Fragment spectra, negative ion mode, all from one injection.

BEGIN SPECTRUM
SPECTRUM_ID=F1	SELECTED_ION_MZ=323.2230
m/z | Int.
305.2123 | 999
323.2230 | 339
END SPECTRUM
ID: Ion C19H31O4-, likely [M-H]- of C19H32O4; structure open. A better scan would help confirm this. (p = 0.79). tR 1.6 min. Energy setting: 21.5.
Possible structures for C19H32O4 [M-H]- (probability): CC12CCC3C(CCC4CCCCC43C)C1C(O)(O)C(O)(O)C2, p=0.08; something else, p=0.92
Peaks: 323.2230 = C19H31O4- (precursor); 305.2123 = C19H29O3-

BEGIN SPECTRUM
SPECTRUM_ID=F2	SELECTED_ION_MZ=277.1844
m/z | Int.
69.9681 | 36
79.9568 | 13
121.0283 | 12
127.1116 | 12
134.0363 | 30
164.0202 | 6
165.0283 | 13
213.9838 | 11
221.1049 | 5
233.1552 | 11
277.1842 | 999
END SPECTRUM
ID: Best ion formula, uncertain: C14H29O3S-. A better scan would help confirm this. tR 1.6 min. Energy setting: 21.5.

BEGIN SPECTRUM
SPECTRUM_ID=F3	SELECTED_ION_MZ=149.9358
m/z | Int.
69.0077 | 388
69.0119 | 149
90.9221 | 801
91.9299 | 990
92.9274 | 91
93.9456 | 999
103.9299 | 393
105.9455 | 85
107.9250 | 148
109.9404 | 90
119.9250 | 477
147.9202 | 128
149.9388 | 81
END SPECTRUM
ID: Reads as inorganic or metal-containing ion. (p = 0.80) The spectrum may be mixed. tR 1.6 min. Energy setting: 21.5.

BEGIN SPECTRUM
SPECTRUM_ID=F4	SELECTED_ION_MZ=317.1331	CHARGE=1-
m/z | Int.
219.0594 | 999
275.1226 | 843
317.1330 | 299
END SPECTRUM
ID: Ion C17H21N2O2S-, likely [M-H]- of C17H22N2O2S; structure open. (p = 0.83). tR 1.6 min. Energy setting: 21.5.
Peaks: 317.1330 = C17H21N2O2S- (precursor); 275.1226 = C15H19N2OS-; 219.0594 = C11H11N2OS-

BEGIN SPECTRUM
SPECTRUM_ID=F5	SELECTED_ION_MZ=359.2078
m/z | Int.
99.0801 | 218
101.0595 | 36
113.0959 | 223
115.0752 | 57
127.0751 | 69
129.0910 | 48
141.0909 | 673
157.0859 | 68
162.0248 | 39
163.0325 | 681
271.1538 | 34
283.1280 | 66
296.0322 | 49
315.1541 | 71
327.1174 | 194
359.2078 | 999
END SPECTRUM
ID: Best ion formula, uncertain: C18H31O7-. A better scan would help confirm this. tR 1.5 min. Energy setting: 21.5.

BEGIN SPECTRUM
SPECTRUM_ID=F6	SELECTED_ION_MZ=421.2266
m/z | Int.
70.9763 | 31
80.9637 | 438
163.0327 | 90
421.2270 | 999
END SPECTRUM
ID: The ion is C20H37O7S-. A better scan would help confirm this. tR 1.6 min. Energy setting: 21.5.

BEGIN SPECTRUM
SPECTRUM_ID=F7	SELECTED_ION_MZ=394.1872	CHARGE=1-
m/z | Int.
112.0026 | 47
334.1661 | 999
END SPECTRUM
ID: Best ion formula, uncertain: C20H28NO7-. (p = 0.78). tR 1.6 min. Energy setting: 21.5.
Peaks: 334.1661 = C18H24NO5-

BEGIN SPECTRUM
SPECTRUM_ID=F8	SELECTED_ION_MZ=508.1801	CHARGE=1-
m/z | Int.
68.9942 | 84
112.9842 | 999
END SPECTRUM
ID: Best ion formula, uncertain: C22H29F3NO9-. Another ion of the same compound would help confirm this. tR 1.6 min. Energy setting: 21.5.

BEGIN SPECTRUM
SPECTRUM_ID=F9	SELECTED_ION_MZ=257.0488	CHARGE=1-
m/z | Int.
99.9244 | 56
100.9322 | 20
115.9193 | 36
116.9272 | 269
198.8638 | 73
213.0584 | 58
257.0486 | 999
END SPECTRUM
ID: Reads as inorganic or metal-containing ion. (p = 0.80). tR 1.6 min. Energy setting: 21.5.

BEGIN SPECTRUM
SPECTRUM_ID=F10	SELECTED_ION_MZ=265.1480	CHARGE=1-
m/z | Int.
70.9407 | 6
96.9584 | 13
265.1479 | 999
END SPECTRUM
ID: The ion is C12H25O4S-. A better scan would help confirm this. tR 1.5 min. Energy setting: 21.5.

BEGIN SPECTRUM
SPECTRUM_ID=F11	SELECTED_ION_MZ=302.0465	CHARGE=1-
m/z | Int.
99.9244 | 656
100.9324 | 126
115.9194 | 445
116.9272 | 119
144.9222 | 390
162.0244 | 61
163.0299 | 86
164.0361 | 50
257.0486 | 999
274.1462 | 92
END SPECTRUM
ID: Reads as inorganic or metal-containing ion. (p = 0.80). tR 1.6 min. Energy setting: 21.5.

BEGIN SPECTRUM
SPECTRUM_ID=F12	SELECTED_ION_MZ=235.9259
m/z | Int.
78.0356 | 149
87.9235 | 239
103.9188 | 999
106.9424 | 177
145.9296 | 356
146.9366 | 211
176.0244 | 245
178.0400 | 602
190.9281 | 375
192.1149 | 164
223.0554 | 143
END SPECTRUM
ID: Reads as inorganic or metal-containing ion. (p = 0.80). tR 1.6 min. Energy setting: 21.5.

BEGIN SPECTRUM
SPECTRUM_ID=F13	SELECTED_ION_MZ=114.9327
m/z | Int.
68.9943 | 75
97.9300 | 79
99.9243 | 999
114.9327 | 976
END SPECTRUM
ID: Reads as inorganic or metal-containing ion. A better scan would help confirm this. (p = 0.78). tR 1.5 min. Energy setting: 21.5.

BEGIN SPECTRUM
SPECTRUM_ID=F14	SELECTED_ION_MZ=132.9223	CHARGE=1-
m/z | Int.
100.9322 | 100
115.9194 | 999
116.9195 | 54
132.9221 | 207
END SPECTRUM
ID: Reads as inorganic or metal-containing ion. A better scan would help confirm this. (p = 0.78). tR 1.7 min. Energy setting: 21.5.

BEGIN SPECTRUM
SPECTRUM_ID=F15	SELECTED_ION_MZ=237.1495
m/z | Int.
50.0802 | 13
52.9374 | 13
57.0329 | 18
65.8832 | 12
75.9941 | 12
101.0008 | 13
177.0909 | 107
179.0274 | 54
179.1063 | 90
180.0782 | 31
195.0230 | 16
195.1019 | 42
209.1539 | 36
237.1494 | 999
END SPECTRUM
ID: Best ion formula, uncertain: C14H21O3-. Another ion of the same compound would help confirm this. tR 1.6 min. Energy setting: 21.5.

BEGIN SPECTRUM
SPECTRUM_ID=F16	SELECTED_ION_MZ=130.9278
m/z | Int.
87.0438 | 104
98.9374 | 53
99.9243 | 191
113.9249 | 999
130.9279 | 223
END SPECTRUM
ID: Reads as inorganic or metal-containing ion. (p = 0.80) The spectrum may be mixed. tR 1.6 min. Energy setting: 21.5.

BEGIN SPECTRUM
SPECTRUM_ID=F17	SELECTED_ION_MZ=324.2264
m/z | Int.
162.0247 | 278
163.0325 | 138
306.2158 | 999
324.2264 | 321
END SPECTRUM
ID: The ion is C19H31O4-. What was isolated is the M+1 isotope of that ion. tR 1.6 min. Energy setting: 21.5.

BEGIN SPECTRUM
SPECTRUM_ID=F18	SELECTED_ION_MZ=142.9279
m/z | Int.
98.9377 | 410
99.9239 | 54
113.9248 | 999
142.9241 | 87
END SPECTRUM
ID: Reads as inorganic or metal-containing ion. (p = 0.80). tR 1.6 min. Energy setting: 21.5.

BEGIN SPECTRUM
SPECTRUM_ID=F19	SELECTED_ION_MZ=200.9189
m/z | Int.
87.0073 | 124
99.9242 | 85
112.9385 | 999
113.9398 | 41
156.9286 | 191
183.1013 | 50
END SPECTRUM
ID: Reads as inorganic or metal-containing ion. (p = 0.80). tR 1.5 min. Energy setting: 21.5.

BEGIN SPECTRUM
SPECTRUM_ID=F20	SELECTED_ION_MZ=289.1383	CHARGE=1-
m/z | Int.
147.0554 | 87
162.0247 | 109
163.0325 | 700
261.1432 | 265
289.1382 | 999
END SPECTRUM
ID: Ion C16H21N2OS-, likely [M-H]- of C16H22N2OS; structure open. (p = 0.89). tR 1.5 min. Energy setting: 21.5.
Peaks: 289.1382 = C16H21N2OS- (precursor); 261.1432 = C15H21N2S-; 163.0325 = C8H7N2S-; 162.0247 = C8H6N2S-•; 147.0554 = C8H7N2O-

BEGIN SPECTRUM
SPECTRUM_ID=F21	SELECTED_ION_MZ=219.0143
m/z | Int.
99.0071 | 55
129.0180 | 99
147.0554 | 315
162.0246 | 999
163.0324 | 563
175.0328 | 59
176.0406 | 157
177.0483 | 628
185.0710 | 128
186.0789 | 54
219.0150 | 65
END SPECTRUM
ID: Best ion formula, uncertain: C7H7O8-. A better scan would help confirm this. The spectrum may be mixed. tR 1.7 min. Energy setting: 21.5.

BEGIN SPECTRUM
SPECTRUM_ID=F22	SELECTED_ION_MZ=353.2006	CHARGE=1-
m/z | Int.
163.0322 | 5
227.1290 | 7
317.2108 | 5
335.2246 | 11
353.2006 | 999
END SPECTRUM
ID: Best ion formula, uncertain: C16H33O6S-. Another ion of the same compound would help confirm this. tR 1.5 min. Energy setting: 21.5.

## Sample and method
Organism: Solanum lycopersicum
Acquired on: Thermo Q Exactive Plus Orbitrap
Preparation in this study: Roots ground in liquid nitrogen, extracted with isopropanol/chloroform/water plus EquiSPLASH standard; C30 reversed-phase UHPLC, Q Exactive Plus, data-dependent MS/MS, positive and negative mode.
Sample: material: roots; method: C30 reversed phase, negative mode; strain: Moneymaker; treatment: control (no waterlogging); extract: isopropanol/chloroform/methanol lipid extraction
Project: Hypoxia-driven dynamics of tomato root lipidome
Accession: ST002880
